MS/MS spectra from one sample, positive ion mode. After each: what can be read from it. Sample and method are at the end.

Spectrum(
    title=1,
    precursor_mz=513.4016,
    msms=[(513.4005, 100, "precursor"), (445.3392, 96, "C27H45N2O3+ (loss of C5H8)"), (309.2150, 71, "C17H29N2O3+"), (377.2773, 48, "C22H37N2O3+ (loss of C10H16)"), (117.1014, 38, "C5H13N2O+"), (99.0433, 24, "C5H7O2+"), (100.0750, 24, "C5H10NO+"), (193.1208, 24, "C12H17O2+"), (133.1002, 23, "C10H13+"), (175.1105, 22, "C12H15O+"), (375.2616, 21, "C22H35N2O3+ (loss of C10H18)"), (129.1012, 15, "C6H13N2O+"), (443.3232, 14, "C27H43N2O3+ (loss of C5H10)"), (84.0803, 13, "C5H10N+"), (105.0691, 12, "C8H9+"), (147.1159, 12, "C11H15+"), (138.1267, 11, "C9H16N+"), (157.1002, 8, "C12H13+"), (292.1886, 8, "C17H26NO3+"), (119.0846, 8, "C9H11+"), (93.0692, 8, "C7H9+"), (264.1942, 7, "C16H26NO2+"), (321.2152, 7, "C18H29N2O3+ (loss of C14H24)"), (107.0846, 6, "C8H11+"), (101.0590, 6, "C5H9O2+"), (81.0695, 5, "C6H9+"), (95.0850, 4, "C7H11+"), (121.1006, 4, "C9H13+"), (109.0639, 4, "C7H9O+"), (262.1780, 4, "C16H24NO2+"), (109.1003, 4, "C8H13+"), (289.1900, 4), (145.1001, 4), (389.2778, 3), (151.0747, 3), (183.1484, 3)]
)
Tentative composition C32H53N2O3+. Confidence 0.65. It comes off at 7.6 min.

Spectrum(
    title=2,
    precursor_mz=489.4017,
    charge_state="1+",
    msms=[(489.4013, 100, "precursor"), (421.3395, 98, "C25H45N2O3+ (loss of C5H8)"), (203.1780, 42, "C15H23+"), (133.0958, 40, "C5H13N2O2+"), (88.0751, 31, "C4H10NO+"), (100.0749, 31, "C5H10NO+"), (403.3293, 27, "C25H43N2O2+ (loss of C5H10O)"), (95.0848, 26, "C7H11+"), (147.1157, 25, "C11H15+"), (98.0593, 25, "C5H8NO+"), (335.2669, 23, "C20H35N2O2+ (loss of C10H18O)"), (107.0847, 22, "C8H11+"), (109.1004, 22, "C8H13+"), (119.0846, 17, "C9H11+"), (121.1003, 17, "C9H13+"), (105.0691, 15, "C8H9+"), (81.0694, 15, "C6H9+"), (135.1158, 14, "C10H15+"), (201.1586, 14, "C10H21N2O2+"), (156.1373, 14, "C9H18NO+"), (145.0959, 13, "C6H13N2O2+"), (93.0692, 13, "C7H9+"), (84.0803, 12, "C5H10N+"), (161.1313, 11, "C12H17+"), (116.0697, 11, "C5H10NO2+"), (138.1266, 10, "C9H16N+"), (175.1468, 9, "C13H19+"), (177.1625, 8, "C13H21+"), (123.1159, 8, "C9H15+"), (290.2455, 7, "C19H32NO+ (loss of C11H21NO2)"), (353.2770, 7, "C20H37N2O3+ (loss of C10H16)"), (183.1479, 5, "C10H19N2O+"), (98.0958, 5, "C6H12N+"), (150.1266, 5, "C10H16N+"), (385.3185, 5, "C25H41N2O+ (loss of C5H12O2)"), (272.2350, 4, "C19H30N+")]
)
Tentative composition C30H53N2O3+. Confidence 0.64. It comes off at 7.7 min.

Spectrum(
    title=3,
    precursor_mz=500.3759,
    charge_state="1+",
    msms=[(117.0902, 100, "C6H13O2+"), (175.1317, 43, "C9H19O3+"), (233.1733, 17, "C12H25O4+"), (115.0746, 15, "C6H11O2+"), (483.3496, 7, "C24H51O9+ (loss of NH3)"), (99.0798, 5, "C6H11O+"), (101.0954, 4, "C6H13O+"), (291.2147, 4), (251.1839, 3), (309.2247, 3), (97.0642, 2), (157.1213, 2), (159.1369, 1), (447.3447, 1)]
)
Likely PPG (8), CC(O)COC(C)COC(C)COC(C)COC(C)COC(C)COC(C)COC(C)CO (C24H50O9, [M+NH4]+). Likely class: Organooxygen compounds. Confidence 0.77. It comes off at 7.5 min.
Ranked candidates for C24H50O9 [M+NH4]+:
  PPG (8), CC(O)COC(C)COC(C)COC(C)COC(C)COC(C)COC(C)COC(C)CO, p=77%
  OCCCOCCCOCCCOCCCOCCCOCCCOCCCOCCCO, p=5%
  CC(O)COC(C)COC(C)COC(C)COCC(C)OCC(C)OCC(C)OCC(C)O, p=4%
  not listed, p=14%

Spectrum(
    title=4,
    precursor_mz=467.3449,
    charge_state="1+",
    msms=[(147.1116, 100, "C6H15N2O2+"), (215.1739, 56, "C11H23N2O2+"), (114.0905, 47, "C6H12NO+"), (197.1634, 24, "C11H21N2O+"), (81.0694, 22, "C6H9+"), (130.0853, 20, "C6H12NO2+"), (93.0692, 20, "C7H9+"), (109.0640, 17, "C7H9O+"), (112.0749, 16, "C6H10NO+"), (107.0847, 16, "C8H11+"), (95.0848, 16, "C7H11+"), (88.0751, 16, "C4H10NO+"), (413.2852, 16), (121.1002, 15, "C9H13+"), (159.1152, 13, "C12H15+"), (105.0691, 12, "C8H9+"), (109.1004, 11, "C8H13+"), (119.0847, 11, "C9H11+"), (131.0846, 10, "C10H11+"), (145.1004, 10, "C11H13+"), (135.0796, 10, "C9H11O+"), (159.0641, 10, "C7H11O4+"), (133.1003, 10, "C10H13+"), (85.0643, 10, "C5H9O+"), (95.0485, 9, "C6H7O+"), (157.1002, 9, "C12H13+"), (84.0803, 9, "C5H10N+"), (149.0951, 9, "C10H13O+"), (79.0537, 9, "C6H7+"), (338.2527, 8), (83.0487, 8, "C5H7O+"), (189.1261, 8, "C13H17O+"), (135.1157, 8, "C10H15+"), (171.1155, 8, "C13H15+"), (214.1655, 7), (161.0949, 7, "C11H13O+")]
)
C26H47N2O5+; most likely C26H46N2O5 as [M+H]+. No structure assigned. Confidence 0.76. It comes off at 7.6 min.

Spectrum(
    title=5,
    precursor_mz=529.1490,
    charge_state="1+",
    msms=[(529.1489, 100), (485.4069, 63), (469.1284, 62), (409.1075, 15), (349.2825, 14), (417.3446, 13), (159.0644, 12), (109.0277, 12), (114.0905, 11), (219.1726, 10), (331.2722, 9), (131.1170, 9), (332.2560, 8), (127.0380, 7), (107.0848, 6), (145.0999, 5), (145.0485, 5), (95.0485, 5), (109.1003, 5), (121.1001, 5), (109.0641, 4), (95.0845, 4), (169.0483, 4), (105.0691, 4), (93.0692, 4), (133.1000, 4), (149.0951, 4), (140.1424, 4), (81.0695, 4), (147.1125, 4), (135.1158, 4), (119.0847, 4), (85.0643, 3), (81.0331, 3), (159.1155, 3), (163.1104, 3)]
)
C21H30NaO14+; most likely C21H30O14 as [M+Na]+. No structure assigned. It comes off at 7.8 min.

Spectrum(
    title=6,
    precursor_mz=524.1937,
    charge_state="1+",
    msms=[(109.0276, 100, "C6H5O2+"), (127.0380, 29, "C6H7O3+"), (169.0483, 26, "C8H9O4+"), (97.0277, 6, "C5H5O2+"), (139.0379, 6, "C7H7O3+"), (81.0330, 6, "C5H5O+"), (211.0585, 3), (331.1000, 2)]
)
[M+NH4]+ of C21H30O14; a weak lead is CC(=O)OCC(COC(C)=O)OC1OC(COC(C)=O)C(OC(C)=O)C(OC(C)=O)C1OC(C)=O or something close to it. Likely class: Carboxylic acids and derivatives. Confidence 0.52. It comes off at 7.8 min.
Ranked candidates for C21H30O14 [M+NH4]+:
  CC(=O)OCC(COC(C)=O)OC1OC(COC(C)=O)C(OC(C)=O)C(OC(C)=O)C1OC(C)=O, p=24%
  CC(=O)OCC(COC1OC(COC(C)=O)C(OC(C)=O)C(OC(C)=O)C1OC(C)=O)OC(C)=O, p=12%
  not listed, p=64%

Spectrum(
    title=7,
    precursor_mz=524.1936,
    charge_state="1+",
    msms=[(109.0276, 100, "C6H5O2+"), (127.0380, 75, "C6H7O3+"), (169.0483, 63, "C8H9O4+"), (331.1000, 9, "C14H19O9+ (loss of C7H15NO5)"), (81.0331, 7, "C5H5O+"), (139.0379, 7, "C7H7O3+"), (97.0277, 6, "C5H5O2+"), (211.0585, 4, "C10H11O5+"), (229.0695, 1)]
)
[M+NH4]+ of C21H30O14; a weak lead is CC(=O)OCC(COC(C)=O)OC1OC(COC(C)=O)C(OC(C)=O)C(OC(C)=O)C1OC(C)=O or something close to it. Likely class: Carboxylic acids and derivatives. Confidence 0.52. It comes off at 7.5 min.
Ranked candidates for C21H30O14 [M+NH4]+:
  CC(=O)OCC(COC(C)=O)OC1OC(COC(C)=O)C(OC(C)=O)C(OC(C)=O)C1OC(C)=O, p=24%
  CC(=O)OCC(COC1OC(COC(C)=O)C(OC(C)=O)C(OC(C)=O)C1OC(C)=O)OC(C)=O, p=12%
  not listed, p=64%

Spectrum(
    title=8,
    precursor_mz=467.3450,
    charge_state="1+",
    msms=[(147.1117, 100, "C6H15N2O2+"), (114.0905, 76, "C6H12NO+"), (197.1634, 71, "C11H21N2O+"), (325.2463, 59, "C18H33N2O3+ (loss of C8H14O2)"), (257.1841, 52, "C13H25N2O3+"), (215.1740, 46, "C11H23N2O2+"), (112.0749, 43, "C6H10NO+"), (93.0693, 38, "C7H9+"), (214.1660, 23), (279.2411, 20, "C17H31N2O+ (loss of C9H16O4)"), (130.0853, 19, "C6H12NO2+"), (88.0751, 18, "C4H10NO+"), (84.0803, 18, "C5H10N+"), (191.1416, 16, "C13H19O+"), (159.1118, 16, "C7H15N2O2+"), (81.0695, 14, "C6H9+"), (467.3390, 14), (211.1791, 14, "C12H23N2O+"), (111.0797, 14, "C7H11O+"), (83.0487, 10, "C5H7O+"), (85.0642, 9, "C5H9O+"), (109.0640, 8, "C7H9O+"), (107.0848, 8, "C8H11+"), (449.2741, 8), (91.0536, 7, "C7H7+"), (125.0952, 7, "C8H13O+"), (109.1003, 7, "C8H13+"), (95.0485, 7, "C6H7O+"), (146.1040, 6), (138.1266, 6, "C9H16N+"), (95.0849, 6, "C7H11+"), (273.1802, 5), (121.1003, 5, "C9H13+"), (133.1001, 5, "C10H13+"), (79.0538, 5, "C6H7+"), (100.0749, 5, "C5H10NO+")]
)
C26H47N2O5+; most likely C26H46N2O5 as [M+H]+. No structure assigned. This scan alone may not settle the call. Confidence 0.70. It comes off at 7.8 min.

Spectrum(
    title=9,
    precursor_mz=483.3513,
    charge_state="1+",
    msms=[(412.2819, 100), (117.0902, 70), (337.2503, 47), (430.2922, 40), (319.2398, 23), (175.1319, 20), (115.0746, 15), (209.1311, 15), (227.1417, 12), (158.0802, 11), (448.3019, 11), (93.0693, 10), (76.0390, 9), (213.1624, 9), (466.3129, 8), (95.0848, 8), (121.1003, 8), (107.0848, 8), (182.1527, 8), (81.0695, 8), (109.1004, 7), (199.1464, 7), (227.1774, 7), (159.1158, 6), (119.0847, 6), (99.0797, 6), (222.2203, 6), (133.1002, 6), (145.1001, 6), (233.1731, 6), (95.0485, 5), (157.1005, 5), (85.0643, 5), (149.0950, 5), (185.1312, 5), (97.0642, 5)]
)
By mass alone: 159.1158 C12H15+, 158.0802 C7H12NO3+, 157.1005 C12H13+, 149.0950 C10H13O+, 145.1001 C11H13+, 133.1002 C10H13+, 121.1003 C9H13+, 119.0847 C9H11+, 117.0902 C6H13O2+, 115.0746 C6H11O2+, 109.1004 C8H13+, 107.0848 C8H11+, 99.0797 C6H11O+, 95.0848 C7H11+, 95.0485 C6H7O+, 93.0693 C7H9+, 85.0643 C5H9O+, 81.0695 C6H9+, 76.0390 C2H6NO2+. It comes off at 7.5 min.

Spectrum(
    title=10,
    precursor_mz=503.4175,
    msms=[(503.4175, 100, "precursor"), (147.1118, 96, "C6H15N2O2+"), (435.3556, 93, "C26H47N2O3+ (loss of C5H8)"), (114.0906, 45, "C6H12NO+"), (215.1741, 38, "C11H23N2O2+"), (130.0853, 20, "C6H12NO2+"), (197.1634, 18, "C11H21N2O+"), (112.0749, 17, "C6H10NO+"), (88.0752, 16, "C4H10NO+"), (95.0849, 15, "C7H11+"), (107.0848, 14, "C8H11+"), (109.1005, 14, "C8H13+"), (119.0848, 13, "C9H11+"), (81.0695, 12, "C6H9+"), (133.1004, 12, "C10H13+"), (105.0692, 11, "C8H9+"), (417.3455, 11, "C26H45N2O2+ (loss of C5H10O)"), (203.1780, 9, "C15H23+"), (138.1268, 9, "C9H16N+"), (84.0803, 9, "C5H10N+"), (121.1004, 8, "C9H13+"), (135.1159, 8, "C10H15+"), (161.1314, 7, "C12H17+"), (93.0693, 7, "C7H9+"), (334.2720, 7, "C21H36NO2+ (loss of C10H19NO)"), (159.1121, 6, "C7H15N2O2+"), (123.1159, 6, "C9H15+"), (95.0486, 5, "C6H7O+"), (91.0536, 5, "C7H7+"), (367.2935, 4, "C21H39N2O3+ (loss of C10H16)"), (145.1006, 4, "C11H13+"), (79.0538, 4), (109.0640, 4), (175.1465, 3), (349.2835, 3), (87.0912, 3)]
)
Tentative composition C31H55N2O3+. Confidence 0.82. It comes off at 7.5 min.

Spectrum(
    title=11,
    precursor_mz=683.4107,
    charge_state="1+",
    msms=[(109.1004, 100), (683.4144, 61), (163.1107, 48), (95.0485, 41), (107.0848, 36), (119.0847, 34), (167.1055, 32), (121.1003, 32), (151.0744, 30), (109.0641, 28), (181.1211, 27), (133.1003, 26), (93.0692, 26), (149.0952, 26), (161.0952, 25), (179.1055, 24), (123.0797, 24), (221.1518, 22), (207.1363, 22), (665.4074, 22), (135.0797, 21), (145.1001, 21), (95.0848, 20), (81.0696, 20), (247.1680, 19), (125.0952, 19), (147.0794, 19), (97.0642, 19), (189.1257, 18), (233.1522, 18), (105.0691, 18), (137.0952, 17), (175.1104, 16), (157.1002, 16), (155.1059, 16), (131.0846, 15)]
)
Candidate ion formulas, none certain: C40H59O9+ (score 0.74, explains 96%). If right, neutral C40H58O9, [M+H]+. Under C40H59O9+: assigned ions: 247.1680 C16H23O2+, 233.1522 C15H21O2+, 221.1518 C14H21O2+, 207.1363 C13H19O2+, 189.1257 C13H17O+, 181.1211 C11H17O2+, 179.1055 C11H15O2+, 175.1104 C12H15O+, 167.1055 C10H15O2+, 163.1107 C11H15O+, 161.0952 C11H13O+, 157.1002 C12H13+, 155.1059 C9H15O2+, 151.0744 C9H11O2+, 149.0952 C10H13O+, 147.0794 C10H11O+, 145.1001 C11H13+, 137.0952 C9H13O+, 135.0797 C9H11O+, 133.1003 C10H13+, 131.0846 C10H11+, 125.0952 C8H13O+, 123.0797 C8H11O+, 121.1003 C9H13+, 119.0847 C9H11+, 109.1004 C8H13+, 109.0641 C7H9O+, 107.0848 C8H11+, 105.0691 C8H9+, 97.0642 C6H9O+, 95.0848 C7H11+, 95.0485 C6H7O+, 93.0692 C7H9+, 81.0696 C6H9+. It comes off at 7.5 min.

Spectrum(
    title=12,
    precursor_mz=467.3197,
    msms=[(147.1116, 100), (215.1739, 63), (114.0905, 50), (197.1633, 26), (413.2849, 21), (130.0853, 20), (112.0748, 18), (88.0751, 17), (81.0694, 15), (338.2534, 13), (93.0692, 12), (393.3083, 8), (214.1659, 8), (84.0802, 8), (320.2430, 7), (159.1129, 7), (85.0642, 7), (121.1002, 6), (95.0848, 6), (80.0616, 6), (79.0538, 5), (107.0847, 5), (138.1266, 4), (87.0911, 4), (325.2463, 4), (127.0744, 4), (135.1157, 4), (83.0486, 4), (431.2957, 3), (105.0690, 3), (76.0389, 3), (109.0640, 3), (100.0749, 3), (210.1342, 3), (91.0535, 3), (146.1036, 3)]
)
Candidate ion formulas, none certain: C24H43N4O5+ (score 0.50, explains 97%). If right, neutral C24H42N4O5, [M+H]+. Under C24H43N4O5+: fragments: 393.3083 C23H41N2O3+, 215.1739 C11H23N2O2+, 197.1633 C11H21N2O+, 147.1116 C6H15N2O2+, 138.1266 C9H16N+, 130.0853 C6H12NO2+, 121.1002 C9H13+, 114.0905 C6H12NO+, 112.0748 C6H10NO+, 107.0847 C8H11+, 95.0848 C7H11+, 93.0692 C7H9+, 88.0751 C4H10NO+, 87.0911 C4H11N2+, 85.0642 C5H9O+, 84.0802 C5H10N+, 81.0694 C6H9+, 79.0538 C6H7+. It comes off at 7.5 min.

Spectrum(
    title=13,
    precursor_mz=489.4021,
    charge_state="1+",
    msms=[(421.3397, 100, "C25H45N2O3+ (loss of C5H8)"), (489.4015, 78, "precursor"), (133.0979, 32), (100.0750, 31, "C5H10NO+"), (203.1781, 25, "C15H23+"), (147.1158, 21, "C11H15+"), (95.0849, 18, "C7H11+"), (109.1004, 18, "C8H13+"), (107.0848, 18, "C8H11+"), (135.1158, 17, "C10H15+"), (81.0695, 15, "C6H9+"), (117.1014, 15, "C5H13N2O+"), (119.0847, 14, "C9H11+"), (98.0594, 14, "C5H8NO+"), (353.2774, 14, "C20H37N2O3+ (loss of C10H16)"), (88.0751, 13, "C4H10NO+"), (403.3296, 13, "C25H43N2O2+ (loss of C5H10O)"), (105.0691, 12, "C8H9+"), (335.2671, 12, "C20H35N2O2+ (loss of C10H18O)"), (121.1004, 12, "C9H13+"), (123.1159, 11, "C9H15+"), (84.0803, 10, "C5H10N+"), (285.2148, 10, "C15H29N2O3+"), (116.0698, 9, "C5H10NO2+"), (201.1584, 9, "C10H21N2O2+"), (138.1267, 8, "C9H16N+"), (161.1315, 8, "C12H17+"), (93.0692, 8, "C7H9+"), (145.0974, 7), (290.2455, 6, "C19H32NO+ (loss of C11H21NO2)"), (175.1469, 6, "C13H19+"), (183.1480, 6, "C10H19N2O+"), (129.1011, 5, "C6H13N2O+"), (167.0782, 5), (151.1106, 4, "C10H15O+"), (236.1477, 4)]
)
Tentative composition C30H53N2O3+. Confidence 0.64. It comes off at 7.5 min.

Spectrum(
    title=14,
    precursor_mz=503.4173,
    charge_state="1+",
    msms=[(503.4175, 100, "precursor"), (147.1117, 84, "C6H15N2O2+"), (435.3556, 80, "C26H47N2O3+ (loss of C5H8)"), (215.1740, 52, "C11H23N2O2+"), (114.0905, 46, "C6H12NO+"), (88.0751, 26, "C4H10NO+"), (112.0749, 21, "C6H10NO+"), (130.0853, 19, "C6H12NO2+"), (197.1635, 18, "C11H21N2O+"), (95.0848, 17, "C7H11+"), (109.1004, 17, "C8H13+"), (107.0847, 16, "C8H11+"), (105.0692, 15, "C8H9+"), (133.1003, 14, "C10H13+"), (417.3448, 14, "C26H45N2O2+ (loss of C5H10O)"), (119.0847, 14, "C9H11+"), (203.1780, 12, "C15H23+"), (81.0695, 11, "C6H9+"), (121.1003, 11, "C9H13+"), (156.1372, 11, "C9H18NO+"), (84.0803, 11, "C5H10N+"), (138.1268, 11, "C9H16N+"), (93.0693, 9, "C7H9+"), (159.1121, 9, "C7H15N2O2+"), (161.1311, 7, "C12H17+"), (334.2713, 6, "C21H36NO2+ (loss of C10H19NO)"), (135.1158, 6, "C10H15+"), (123.1159, 6, "C9H15+"), (175.1470, 5, "C13H19+"), (349.2824, 5, "C21H37N2O2+ (loss of C10H18O)"), (109.0641, 4, "C7H9O+"), (95.0484, 4, "C6H7O+"), (91.0535, 4, "C7H7+"), (125.0953, 4, "C8H13O+"), (100.0749, 3, "C5H10NO+"), (145.1003, 3, "C11H13+")]
)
Tentative composition C31H55N2O3+. Confidence 0.82. It comes off at 7.8 min.

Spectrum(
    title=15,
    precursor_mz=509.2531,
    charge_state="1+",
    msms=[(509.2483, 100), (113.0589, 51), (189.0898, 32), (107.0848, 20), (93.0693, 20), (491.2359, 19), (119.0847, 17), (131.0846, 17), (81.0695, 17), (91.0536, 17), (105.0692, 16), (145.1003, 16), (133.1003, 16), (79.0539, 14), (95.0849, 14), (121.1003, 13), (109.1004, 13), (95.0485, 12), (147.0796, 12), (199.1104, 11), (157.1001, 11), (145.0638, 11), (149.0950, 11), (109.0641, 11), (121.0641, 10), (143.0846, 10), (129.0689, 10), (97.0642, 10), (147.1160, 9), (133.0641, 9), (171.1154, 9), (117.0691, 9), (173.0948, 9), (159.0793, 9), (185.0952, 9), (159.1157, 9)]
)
Candidate ion formulas, none certain: C27H41O7S+ (score 0.76, explains 95%). If right, neutral C27H40O7S, [M+H]+. Under C27H41O7S+: peaks explained: 199.1104 C14H15O+, 189.0898 C12H13O2+, 185.0952 C13H13O+, 173.0948 C12H13O+, 171.1154 C13H15+, 159.1157 C12H15+, 159.0793 C11H11O+, 157.1001 C12H13+, 149.0950 C10H13O+, 147.1160 C11H15+, 147.0796 C10H11O+, 145.1003 C11H13+, 145.0638 C10H9O+, 143.0846 C11H11+, 133.1003 C10H13+, 133.0641 C9H9O+, 131.0846 C10H11+, 129.0689 C10H9+, 121.1003 C9H13+, 121.0641 C8H9O+, 119.0847 C9H11+, 117.0691 C9H9+, 113.0589 C6H9O2+, 109.1004 C8H13+, 109.0641 C7H9O+, 107.0848 C8H11+, 105.0692 C8H9+, 97.0642 C6H9O+, 95.0849 C7H11+, 95.0485 C6H7O+, 93.0693 C7H9+, 91.0536 C7H7+, 81.0695 C6H9+, 79.0539 C6H7+. It comes off at 7.5 min.

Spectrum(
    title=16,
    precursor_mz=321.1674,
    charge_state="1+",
    msms=[(149.0223, 100, "C8H5O3+ (loss of C10H20O2)"), (179.1053, 62, "C11H15O2+ (loss of C7H10O3)"), (321.1669, 34, "precursor"), (221.1157, 32, "C13H17O3+ (loss of C5H8O2)"), (163.0741, 27, "C10H11O2+ (loss of C8H14O3)"), (161.0949, 26, "C11H13O+ (loss of C7H12O4)"), (207.1365, 25, "C13H19O2+ (loss of C5H6O3)"), (235.0948, 20, "C13H15O4+ (loss of C5H10O)"), (151.0742, 20, "C9H11O2+ (loss of C9H14O3)"), (303.1939, 20), (109.0640, 16, "C7H9O+"), (235.1313, 15, "C14H19O3+ (loss of C4H6O2)"), (123.0795, 15, "C8H11O+ (loss of C10H14O4)"), (113.0589, 14, "C6H9O2+"), (137.0951, 14, "C9H13O+ (loss of C9H12O4)"), (119.0847, 13, "C9H11+"), (95.0485, 12, "C6H7O+"), (109.1004, 11, "C8H13+"), (203.1050, 11, "C13H15O2+ (loss of C5H10O3)"), (95.0848, 10, "C7H11+"), (121.1002, 9, "C9H13+"), (121.0638, 9, "C8H9O+"), (201.1260, 9, "C14H17O+ (loss of C4H8O4)"), (135.0795, 9, "C9H11O+ (loss of C9H14O4)"), (133.1002, 9, "C10H13+ (loss of C8H12O5)"), (219.1364, 8, "C14H19O2+ (loss of C4H6O3)"), (243.1360, 8, "C16H19O2+ (loss of C2H6O3)"), (107.0847, 7, "C8H11+"), (191.1055, 7, "C12H15O2+ (loss of C6H10O3)"), (159.1157, 7, "C12H15+ (loss of C6H10O5)"), (81.0695, 6, "C6H9+"), (93.0691, 6, "C7H9+"), (189.1261, 6, "C13H17O+ (loss of C5H8O4)"), (97.0641, 5, "C6H9O+"), (105.0691, 5, "C8H9+"), (145.1001, 5, "C11H13+ (loss of C7H12O5)")]
)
C18H25O5+; most likely C18H24O5 as [M+H]+. No structure assigned. Confidence 0.85. It comes off at 7.8 min.

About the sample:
Source given for the study: environmental samples
Instrument: Q Exactive
Study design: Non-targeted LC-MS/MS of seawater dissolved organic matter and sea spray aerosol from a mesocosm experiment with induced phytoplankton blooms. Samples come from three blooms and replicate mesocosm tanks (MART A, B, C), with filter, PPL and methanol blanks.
Setting: BEAST 2018 mesocosm experiment
Material: sea spray aerosol
Bloom: 1
Title: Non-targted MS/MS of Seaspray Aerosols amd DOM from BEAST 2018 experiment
